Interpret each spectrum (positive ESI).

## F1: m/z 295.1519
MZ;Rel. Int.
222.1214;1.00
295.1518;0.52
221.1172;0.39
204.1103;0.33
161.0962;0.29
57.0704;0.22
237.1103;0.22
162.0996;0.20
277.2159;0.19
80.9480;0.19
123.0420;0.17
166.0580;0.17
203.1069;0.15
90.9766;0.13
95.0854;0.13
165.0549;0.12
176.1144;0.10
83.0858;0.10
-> Fragments with one fitting formula: 95.0854 C7H11+, 83.0858 C6H11+, 57.0704 C4H9+. Retention time: 313 s.

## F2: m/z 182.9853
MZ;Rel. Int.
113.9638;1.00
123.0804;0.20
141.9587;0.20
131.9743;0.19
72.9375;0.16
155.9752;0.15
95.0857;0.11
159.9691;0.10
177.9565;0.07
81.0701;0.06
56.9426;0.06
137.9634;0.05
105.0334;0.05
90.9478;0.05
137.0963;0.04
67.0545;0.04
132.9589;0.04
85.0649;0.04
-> Reads as inorganic or metal-containing ion. Retention time: 315 s.

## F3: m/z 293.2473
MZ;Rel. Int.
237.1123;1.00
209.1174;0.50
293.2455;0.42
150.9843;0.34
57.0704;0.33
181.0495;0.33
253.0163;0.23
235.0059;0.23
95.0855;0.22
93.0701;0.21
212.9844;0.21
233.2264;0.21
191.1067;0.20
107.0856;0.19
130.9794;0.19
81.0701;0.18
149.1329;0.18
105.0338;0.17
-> Precursor loses C2H4O2 to 233.2264. Fragments with one fitting formula: 149.1329 C11H17+, 107.0856 C8H11+, 95.0855 C7H11+, 93.0701 C7H9+, 81.0701 C6H9+, 57.0704 C4H9+. Retention time: 317 s.

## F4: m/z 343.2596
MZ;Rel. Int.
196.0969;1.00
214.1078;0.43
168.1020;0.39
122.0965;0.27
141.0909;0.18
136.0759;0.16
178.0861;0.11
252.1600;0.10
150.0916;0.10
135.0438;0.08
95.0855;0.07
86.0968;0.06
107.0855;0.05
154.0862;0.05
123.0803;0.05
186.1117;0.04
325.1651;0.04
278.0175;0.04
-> C18H35N2O4+; most likely C18H31NO4 as [M+NH4]+. No structure assigned. Retention time: 325 s.
Peaks: 86.0968 = C5H12N+; 95.0855 = C7H11+; 107.0855 = C8H11+; 122.0965 = C8H12N+; 123.0803 = C8H11O+; 135.0438 = C8H7O2+; 136.0759 = C8H10NO+; 141.0909 = C8H13O2+; 150.0916 = C9H12NO+; 154.0862 = C8H12NO2+; 168.1020 = C9H14NO2+; 178.0861 = C10H12NO2+; 186.1117 = C9H16NO3+; 214.1078 = C10H16NO4+

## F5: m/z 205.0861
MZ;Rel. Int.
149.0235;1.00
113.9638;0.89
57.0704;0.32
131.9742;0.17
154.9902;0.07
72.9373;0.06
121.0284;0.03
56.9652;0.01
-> [M+H-H2O]+ of C12H14O4, probably Monobutyl phthalate, CCCCOC(=O)c1ccccc1C(=O)O. Likely class: Benzene and substituted derivatives. Retention time: 327 s.
Peaks: 57.0704 = C4H9+ (*CCCC); 149.0235 = C8H5O3+ (*C(=O)c1ccccc1C(=O)O)
Ranked candidates for C12H14O4 [M+H-H2O]+: Monobutyl phthalate, CCCCOC(=O)c1ccccc1C(=O)O (0.74); other (0.26)

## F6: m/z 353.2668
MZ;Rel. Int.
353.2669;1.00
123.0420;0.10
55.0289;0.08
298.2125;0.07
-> Best ion formula, uncertain: C19H38NaO4+. Retention time: 335 s.
Peaks: 123.0420 = C5H8NaO2+; 353.2669 = C19H38NaO4+ (precursor)

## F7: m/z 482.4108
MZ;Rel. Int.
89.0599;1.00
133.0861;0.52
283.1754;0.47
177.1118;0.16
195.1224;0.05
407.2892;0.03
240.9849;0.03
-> Fragments with one fitting formula: 133.0861 C6H13O3+, 89.0599 C4H9O2+. Commonly read as 133.0861 (polyethylene glycol unit), 89.0599 (polyethylene glycol unit), though other structures fit. Retention time: 358 s.

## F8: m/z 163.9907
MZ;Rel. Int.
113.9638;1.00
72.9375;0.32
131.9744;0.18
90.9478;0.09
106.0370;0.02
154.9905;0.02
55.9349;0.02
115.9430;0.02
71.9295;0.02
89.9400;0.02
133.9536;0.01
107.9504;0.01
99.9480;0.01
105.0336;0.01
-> Reads as inorganic or metal-containing ion. Retention time: 370 s.

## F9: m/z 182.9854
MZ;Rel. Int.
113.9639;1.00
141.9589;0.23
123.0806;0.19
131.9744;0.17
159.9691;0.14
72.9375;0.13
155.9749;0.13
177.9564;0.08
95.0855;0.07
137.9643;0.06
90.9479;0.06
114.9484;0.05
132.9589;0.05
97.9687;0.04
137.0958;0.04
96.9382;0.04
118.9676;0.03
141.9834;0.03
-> Reads as inorganic or metal-containing ion. Retention time: 371 s.

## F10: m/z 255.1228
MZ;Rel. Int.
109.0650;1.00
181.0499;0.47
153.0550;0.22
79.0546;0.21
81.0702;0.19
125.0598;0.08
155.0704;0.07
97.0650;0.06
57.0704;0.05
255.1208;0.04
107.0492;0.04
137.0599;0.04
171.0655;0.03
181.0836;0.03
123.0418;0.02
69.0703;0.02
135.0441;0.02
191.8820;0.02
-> C13H19O5+; most likely C13H18O5 as [M+H]+. No structure assigned. Retention time: 374 s.
Peaks: 57.0704 = C4H9+; 79.0546 = C6H7+; 81.0702 = C6H9+; 97.0650 = C6H9O+; 107.0492 = C7H7O+; 109.0650 = C7H9O+; 125.0598 = C7H9O2+; 153.0550 = C8H9O3+; 155.0704 = C8H11O3+; 181.0499 = C9H9O4+ loss of C4H10O; 255.1208 = C13H19O5+ (precursor)

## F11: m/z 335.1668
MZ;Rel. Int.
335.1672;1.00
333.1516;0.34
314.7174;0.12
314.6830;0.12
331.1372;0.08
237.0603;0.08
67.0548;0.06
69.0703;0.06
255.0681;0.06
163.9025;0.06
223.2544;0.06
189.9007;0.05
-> Fragments with one fitting formula: 69.0703 C5H9+, 67.0548 C5H7+. Retention time: 383 s.

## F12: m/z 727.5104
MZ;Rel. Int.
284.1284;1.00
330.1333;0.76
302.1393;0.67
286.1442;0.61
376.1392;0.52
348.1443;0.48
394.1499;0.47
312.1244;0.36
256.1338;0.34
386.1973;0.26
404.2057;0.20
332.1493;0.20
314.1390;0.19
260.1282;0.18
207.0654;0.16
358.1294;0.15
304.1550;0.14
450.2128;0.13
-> Tentative formulas, best first: C39H71N2O10+ (score 0.36, explains 97%). Retention time: 415 s.

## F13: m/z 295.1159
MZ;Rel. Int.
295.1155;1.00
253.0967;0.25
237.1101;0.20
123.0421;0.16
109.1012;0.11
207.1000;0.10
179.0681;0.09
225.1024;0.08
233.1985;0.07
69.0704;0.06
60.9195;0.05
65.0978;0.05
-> Best ion formula, uncertain: C13H20NaO6+. Retention time: 417 s.
Peaks: 69.0704 = C5H9+; 109.1012 = C8H13+; 123.0421 = C5H8NaO2+; 179.0681 = C8H12NaO3+; 207.1000 = C10H16NaO3+ loss of C3H4O3; 237.1101 = C11H18NaO4+ loss of C2H2O2; 295.1155 = C13H20NaO6+ (precursor)
Ranked candidates for C13H20O6 [M+Na]+: CC(C)CC1OC(=O)C(C(C)C)OC(=O)COC1=O (in silico) (0.12); CC(C)CC1OC(=O)COC(=O)C(C(C)C)OC1=O (in silico) (0.05); other (0.83)

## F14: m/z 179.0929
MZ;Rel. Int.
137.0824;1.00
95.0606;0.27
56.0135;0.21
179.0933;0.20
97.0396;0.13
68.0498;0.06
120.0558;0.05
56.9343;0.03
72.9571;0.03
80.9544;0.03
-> C8H11N4O+; most likely C8H10N4O as [M+H]+. No structure assigned. Retention time: 516 s.
Peaks: 56.0135 = C2H2NO+; 68.0498 = C4H6N+; 95.0606 = C5H7N2+ loss of C3H4N2O; 97.0396 = C4H5N2O+ loss of C4H6N2; 120.0558 = C6H6N3+ loss of C2H5NO; 137.0824 = C6H9N4+ loss of C2H2O; 179.0933 = C8H11N4O+ (precursor)

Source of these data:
Species: Homo sapiens
MS platform: Q Exactive
Run details: material: plasma; clinical group: osteoarthritis
Study: 05122022 Osteoarthritis plasma
